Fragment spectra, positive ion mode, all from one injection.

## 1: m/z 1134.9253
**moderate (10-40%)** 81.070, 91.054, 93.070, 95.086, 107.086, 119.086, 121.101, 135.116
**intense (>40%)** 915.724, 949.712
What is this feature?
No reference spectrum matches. No confident formula. By mass alone: 135.116 C10H15+, 119.086 C9H11+, 107.086 C8H11+, 95.086 C7H11+, 93.070 C7H9+, 91.054 C7H7+, 81.070 C6H9+. Eluted at 11.7 min.

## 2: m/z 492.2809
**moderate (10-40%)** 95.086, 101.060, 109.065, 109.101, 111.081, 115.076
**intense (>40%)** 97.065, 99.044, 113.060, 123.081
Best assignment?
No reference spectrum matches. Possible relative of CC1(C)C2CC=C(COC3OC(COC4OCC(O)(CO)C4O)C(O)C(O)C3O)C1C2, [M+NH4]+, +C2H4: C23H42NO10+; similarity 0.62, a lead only. Formula candidates: C23H42NO10+ 0.73; C27H42NO5S+ 0.10. Top candidate: [M+NH4]+ of C23H38O10. Assuming C23H42NO10+: fragment formulas: 115.076 C6H11O2+, 113.060 C6H9O2+, 111.081 C7H11O+, 109.101 C8H13+, 109.065 C7H9O+, 101.060 C5H9O2+, 99.044 C5H7O2+, 97.065 C6H9O+, 95.086 C7H11+. Eluted at 11.7 min.

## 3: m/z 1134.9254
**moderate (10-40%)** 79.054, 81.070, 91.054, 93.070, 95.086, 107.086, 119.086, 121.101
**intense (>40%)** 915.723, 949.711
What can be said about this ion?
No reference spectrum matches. No confident formula. By mass alone: 119.086 C9H11+, 107.086 C8H11+, 95.086 C7H11+, 93.070 C7H9+, 91.054 C7H7+, 81.070 C6H9+, 79.054 C6H7+. Commonly read as 91.054 (benzyl or tropylium), though other structures fit. Eluted at 12.3 min.

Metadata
Source given for the study: environmental samples
Instrument: Q Exactive
Preparation in this study: Seawater (200 L) filtered, acidified, solid phase extracted (PPL), eluted; analysed by LC-MS/MS in positive mode, data-dependent acquisition, Q Exactive.
Extract: solid phase extraction (PPL)
Setting: pier surface seawater
Material: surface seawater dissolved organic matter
Method: positive mode, MS2 DDA, Q Exactive
Title: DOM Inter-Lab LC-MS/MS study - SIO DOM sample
Tags: DOM, LC-MS/MS, Inter-Lab comparison
Repository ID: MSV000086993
